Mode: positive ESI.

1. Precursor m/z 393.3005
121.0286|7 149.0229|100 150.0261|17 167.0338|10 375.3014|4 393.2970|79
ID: Ion C22H42NaO4+, likely [M+Na]+ of C22H42O4; structure open. Retention time: 11.0 min.

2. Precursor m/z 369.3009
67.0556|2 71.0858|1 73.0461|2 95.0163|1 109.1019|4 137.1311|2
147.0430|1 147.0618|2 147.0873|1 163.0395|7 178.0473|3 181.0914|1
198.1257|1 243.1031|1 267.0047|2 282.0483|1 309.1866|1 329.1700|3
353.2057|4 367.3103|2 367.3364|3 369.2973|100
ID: Low-mass fragments fit 109.1019 C8H13+, 71.0858 C5H11+. No formula scored well. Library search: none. Retention time: 11.4 min.

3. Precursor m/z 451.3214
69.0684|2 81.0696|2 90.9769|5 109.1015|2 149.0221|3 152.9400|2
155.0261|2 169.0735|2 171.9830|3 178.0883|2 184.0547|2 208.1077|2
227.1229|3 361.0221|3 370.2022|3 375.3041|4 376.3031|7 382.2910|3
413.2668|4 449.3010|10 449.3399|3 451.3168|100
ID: Low-mass fragments fit 109.1015 C8H13+, 81.0696 C6H9+. No formula scored well. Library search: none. Retention time: 11.7 min.

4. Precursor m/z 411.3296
69.0697|69[C5H9+] 91.0532|16[C7H7+] 93.0690|16[C7H9+] 119.0850|13[C9H11+] 125.1327|59[C9H17+] 131.0842|16[C10H11+]
133.1001|13[C10H13+] 145.0984|15 157.0989|28 183.1132|17 191.1030|16 197.1351|24
201.1273|15[C14H17O+] 252.1867|19[C19H24+•] 267.1784|17 269.1923|14 363.3052|13[C27H39+ (CH4O2 lost)] 375.3037|33[C28H39+ (2 H2O lost)]
393.3146|57[C28H41O+ (H2O lost)] 394.3196|43[C28H42O+•] 409.3104|71 411.3253|100[C28H43O2+ precursor]
ID: Ion C28H43O2+, likely [M+H]+ of C28H42O2; structure open. Retention time: 11.7 min.

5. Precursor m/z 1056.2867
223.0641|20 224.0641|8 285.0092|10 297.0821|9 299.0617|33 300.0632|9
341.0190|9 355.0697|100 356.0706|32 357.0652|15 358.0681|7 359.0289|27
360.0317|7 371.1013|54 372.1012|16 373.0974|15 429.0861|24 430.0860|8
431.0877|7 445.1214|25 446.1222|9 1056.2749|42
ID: Likely siloxane background ion. Retention time: 12.1 min.

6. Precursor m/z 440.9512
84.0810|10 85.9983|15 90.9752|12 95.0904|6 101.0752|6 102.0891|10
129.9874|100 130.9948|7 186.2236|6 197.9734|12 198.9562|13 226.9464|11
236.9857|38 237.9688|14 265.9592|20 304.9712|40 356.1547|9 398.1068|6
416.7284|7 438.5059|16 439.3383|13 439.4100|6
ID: Low-mass fragments fit 84.0810 C5H10N+. No formula scored well. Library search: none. Retention time: 12.3 min.

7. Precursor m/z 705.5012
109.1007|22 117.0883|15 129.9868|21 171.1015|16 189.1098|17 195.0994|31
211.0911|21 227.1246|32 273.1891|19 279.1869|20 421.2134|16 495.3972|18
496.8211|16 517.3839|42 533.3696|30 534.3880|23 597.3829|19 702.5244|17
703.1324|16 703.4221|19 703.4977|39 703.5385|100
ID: Low-mass fragments fit 109.1007 C8H13+. No formula scored well. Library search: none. Retention time: 11.9 min.

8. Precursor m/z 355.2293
69.0694|13[C5H9+] 79.0543|10[C6H7+] 81.0704|17[C6H9+] 95.0848|11[C7H11+] 121.0646|19[C8H9O+] 121.0999|11[C9H13+]
123.1170|10[C9H15+] 163.0390|55[C9H7O3+ (C14H24 lost)] 165.0548|100[C9H9O3+ (C14H22 lost)] 166.0582|10 177.0911|10[C11H13O2+ (C12H18O lost)] 179.0701|11[C10H11O3+ (C13H20 lost)]
201.0548|18[C12H9O3+ (C11H22 lost)] 203.0697|31[C12H11O3+ (C11H20 lost)] 205.0842|58[C12H13O3+ (C11H18 lost)] 206.0889|9 217.0854|11[C13H13O3+ (C10H18 lost)] 219.0997|10[C13H15O3+ (C10H16 lost)]
231.1015|38[C14H15O3+ (C9H16 lost)] 259.1357|10 353.2093|25 355.2241|20[C23H31O3+ precursor]
ID: [M+H]+ of C23H30O3; probably CC(C)=CCCC(C)=CCCC1(C)C=Cc2c(O)cc(C)c(C=O)c2O1 or a near isomer. Retention time: 11.0 min.

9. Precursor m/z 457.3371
69.0697|78[C5H9+] 83.0844|23[C6H11+] 93.0692|24[C7H9+] 95.0860|37[C7H11+] 105.0699|47[C8H9+] 107.0856|34[C8H11+]
109.1028|30 119.0838|45 121.1018|31[C9H13+] 145.0999|44[C11H13+] 147.1174|27[C11H15+] 223.1445|24
283.1712|27 301.1804|29[C19H25O3+ (C10H20O lost)] 315.1942|48[C20H27O3+ (C9H18O lost)] 407.2920|65[C28H39O2+ (CH6O2 lost)] 414.2705|33 423.3586|24
425.3037|50[C28H41O3+ (CH4O lost)] 439.3168|29[C29H43O3+ (H2O lost)] 455.3863|25 457.3318|100
ID: Tentative composition C29H45O4+. Retention time: 11.1 min.

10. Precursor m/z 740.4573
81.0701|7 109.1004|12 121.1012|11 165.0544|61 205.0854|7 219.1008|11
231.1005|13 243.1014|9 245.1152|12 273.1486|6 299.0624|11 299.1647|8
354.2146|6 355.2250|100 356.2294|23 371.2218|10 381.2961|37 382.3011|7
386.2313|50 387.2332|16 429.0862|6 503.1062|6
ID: Low-mass fragments fit 121.1012 C9H13+, 109.1004 C8H13+, 81.0701 C6H9+. No formula scored well. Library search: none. Retention time: 11.6 min.

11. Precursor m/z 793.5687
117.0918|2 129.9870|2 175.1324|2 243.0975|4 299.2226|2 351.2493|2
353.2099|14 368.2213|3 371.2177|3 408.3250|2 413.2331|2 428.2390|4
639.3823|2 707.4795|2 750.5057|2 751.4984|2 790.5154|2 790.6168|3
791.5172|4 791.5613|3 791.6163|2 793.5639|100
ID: Low-mass fragments fit 117.0918 C6H13O2+. No formula scored well. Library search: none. Retention time: 11.2 min.

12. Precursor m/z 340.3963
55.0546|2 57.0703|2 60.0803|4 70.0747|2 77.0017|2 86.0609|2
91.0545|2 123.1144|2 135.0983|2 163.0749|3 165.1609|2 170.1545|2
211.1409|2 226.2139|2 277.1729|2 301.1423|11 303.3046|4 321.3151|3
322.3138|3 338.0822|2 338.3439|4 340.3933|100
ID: Low-mass fragments fit 91.0545 C7H7+, 86.0609 C4H8NO+, 60.0803 C3H10N+, 57.0703 C4H9+, 55.0546 C4H7+. Often a marker: 91.0545 (benzyl or tropylium); isomers are possible. No formula scored well. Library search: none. Retention time: 11.6 min.

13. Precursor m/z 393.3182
69.0697|13[C5H9+] 83.0853|9[C6H11+] 125.1315|8[C9H17+] 134.0959|82 135.0975|9 149.0235|11
157.1006|12[C12H13+] 175.1110|9[C12H15O+] 181.0955|6 194.1088|7 195.1170|18[C15H15+ (C13H26O lost)] 207.1170|9[C16H15+ (C12H26O lost)]
209.1331|13[C16H17+ (C12H24O lost)] 210.1376|7 223.1459|13 235.1485|9[C18H19+ (C10H22O lost)] 249.1649|16[C19H21+ (C9H20O lost)] 250.1712|8
251.1788|23[C19H23+ (C9H18O lost)] 267.1718|11 375.3030|100[C28H39+ (H2O lost)] 376.3064|32
ID: Ion C28H41O+, likely [M+H]+ of C28H40O; structure open. Retention time: 11.9 min.

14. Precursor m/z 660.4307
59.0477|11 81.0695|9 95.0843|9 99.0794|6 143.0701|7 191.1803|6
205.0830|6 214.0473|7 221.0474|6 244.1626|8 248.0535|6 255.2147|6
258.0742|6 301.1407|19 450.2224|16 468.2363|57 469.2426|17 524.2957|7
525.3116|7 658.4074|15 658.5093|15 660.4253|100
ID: Low-mass fragments fit 81.0695 C6H9+. No formula scored well. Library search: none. Retention time: 11.5 min.

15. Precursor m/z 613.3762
89.0594|3 107.0833|3 129.0532|3[C6H9O3+] 147.1172|3[C11H15+] 161.1315|3[C12H17+] 173.0583|3[C11H9O2+]
189.1627|3[C14H21+] 201.0564|3 205.1618|3 215.0688|3 233.0446|3[C12H9O5+] 273.1464|18
274.1521|7 315.1935|3 355.0714|4 371.0991|4 388.2552|3[C22H37NaO4+•] 597.4442|4
599.3746|3 611.3314|3 611.3732|7 613.3687|100[C34H54NaO8+ precursor]
ID: Tentative composition C34H54NaO8+. Retention time: 10.9 min.
Ranked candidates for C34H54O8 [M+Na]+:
- Ergosterol peroxide glucoside, CC(C)C(C)C=CC(C)C1CCC2C1(C)CCC1C23C=CC2(CC(OC4OC(CO)C(O)C(O)C4O)CCC12C)OO3 20%
- none of these 80%

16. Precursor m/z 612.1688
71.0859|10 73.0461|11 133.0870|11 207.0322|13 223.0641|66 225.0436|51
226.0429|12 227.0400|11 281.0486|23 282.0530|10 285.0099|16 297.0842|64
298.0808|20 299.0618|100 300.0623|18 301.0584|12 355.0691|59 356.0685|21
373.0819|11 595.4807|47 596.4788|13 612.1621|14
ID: Low-mass fragments fit 71.0859 C5H11+. No formula scored well. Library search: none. Retention time: 11.4 min.

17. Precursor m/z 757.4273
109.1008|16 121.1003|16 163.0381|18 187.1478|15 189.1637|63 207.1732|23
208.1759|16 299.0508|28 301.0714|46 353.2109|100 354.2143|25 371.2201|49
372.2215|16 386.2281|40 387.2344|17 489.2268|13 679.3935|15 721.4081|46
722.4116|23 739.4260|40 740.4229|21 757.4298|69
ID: Low-mass fragments fit 121.1003 C9H13+, 109.1008 C8H13+. No formula scored well. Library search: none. Retention time: 11.2 min.

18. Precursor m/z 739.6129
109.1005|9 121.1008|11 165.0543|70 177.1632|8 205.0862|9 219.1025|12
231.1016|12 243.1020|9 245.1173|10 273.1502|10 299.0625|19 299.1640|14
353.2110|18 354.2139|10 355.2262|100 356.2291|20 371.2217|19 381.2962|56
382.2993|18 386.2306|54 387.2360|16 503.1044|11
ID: Tentative composition C42H84NaO8+. A better scan would help confirm this. Retention time: 11.5 min.

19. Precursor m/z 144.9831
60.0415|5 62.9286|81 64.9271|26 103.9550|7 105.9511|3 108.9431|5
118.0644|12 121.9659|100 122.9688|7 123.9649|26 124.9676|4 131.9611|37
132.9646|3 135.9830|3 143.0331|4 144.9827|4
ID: Likely inorganic or metal-containing ion. Retention time: 11.6 min.

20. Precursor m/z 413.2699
81.0684|5 93.0702|3[C7H9+] 95.0858|3[C7H11+] 97.0639|6[C6H9O+] 105.0703|3[C8H9+] 109.1012|5[C8H13+]
125.1315|2[C9H17+] 126.1352|3 131.9722|3 133.1033|4 156.0927|3[C12H12+•] 190.1705|3[C14H22+•]
225.1647|3[C17H21+ (C7H17NaO4 lost)] 271.1707|3 301.1400|24[C16H22NaO4+ (C8H16 lost)] 326.2223|3 342.1671|3 393.3201|2
395.2936|7 396.3004|4 411.3169|3 413.2640|100[C24H38NaO4+ precursor]
ID: Tentative composition C24H38NaO4+. Retention time: 11.0 min.
Ranked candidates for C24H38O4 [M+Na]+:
- Diisooctyl phthalate, CC(C)CCCCCOC(=O)c1ccccc1C(=O)OCCCCCC(C)C 25%
- Dioctyl Phthalate, CCCCCCCCOC(=O)c1ccccc1C(=O)OCCCCCCCC 4%
- CCCCCCC(C)OC(=O)c1ccccc1C(=O)OC(C)CCCCCC 3%
- none of these 68%

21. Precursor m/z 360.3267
55.0535|15[C4H7+] 57.0691|13[C4H9+] 67.0539|30[C5H7+] 71.0853|32[C5H11+] 81.0688|15[C6H9+] 95.0848|36[C7H11+]
99.0793|10[C6H11O+] 101.0577|11 105.0700|85[C8H9+] 106.0717|15 107.0867|10 122.0968|30[C8H12N+]
123.1196|16 133.1025|17 134.0958|10[C9H12N+] 158.0711|12 246.9798|10 267.2667|16[C18H35O+ (C6H7N lost)]
299.2781|11 341.3038|36 342.3103|11 360.3239|100[C24H42NO+ precursor]
ID: Tentative composition C24H42NO+. A better scan would help confirm this. Retention time: 11.5 min.
Ranked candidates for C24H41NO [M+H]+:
- C16 0 N-Acyl 2-phenylethylamine, CCCCCCCCCCCCCCCC(=O)NCCc1ccccc1 22%
- none of these 78%

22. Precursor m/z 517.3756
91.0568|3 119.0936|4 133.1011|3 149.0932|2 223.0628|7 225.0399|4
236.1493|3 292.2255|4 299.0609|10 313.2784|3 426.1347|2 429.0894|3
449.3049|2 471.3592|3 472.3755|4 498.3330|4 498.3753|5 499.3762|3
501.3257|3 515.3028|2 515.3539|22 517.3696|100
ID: The ion is C26H54NaO8+. Another ion of the same compound would help confirm this. Retention time: 11.0 min.

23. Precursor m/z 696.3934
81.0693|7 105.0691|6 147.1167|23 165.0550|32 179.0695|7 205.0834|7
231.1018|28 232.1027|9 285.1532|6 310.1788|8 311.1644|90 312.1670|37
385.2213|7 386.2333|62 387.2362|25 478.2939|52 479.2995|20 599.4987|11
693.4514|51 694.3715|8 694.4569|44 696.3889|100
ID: Low-mass fragments fit 147.1167 C11H15+, 105.0691 C8H9+, 81.0693 C6H9+. No formula scored well. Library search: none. Retention time: 11.2 min.

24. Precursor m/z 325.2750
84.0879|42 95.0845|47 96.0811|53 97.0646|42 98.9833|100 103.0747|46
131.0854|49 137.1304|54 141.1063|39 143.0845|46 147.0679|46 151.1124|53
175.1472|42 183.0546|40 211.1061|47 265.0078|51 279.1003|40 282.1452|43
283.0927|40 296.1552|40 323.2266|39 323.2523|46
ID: Low-mass fragments fit 151.1124 C10H15O+, 96.0811 C6H10N+. No formula scored well. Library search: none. Retention time: 11.3 min.

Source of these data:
Source: Stachybotrys
Instrument: Xevo G2 Q-Tof
Sample: treatment: alanine
Data set: Stachybotrys at
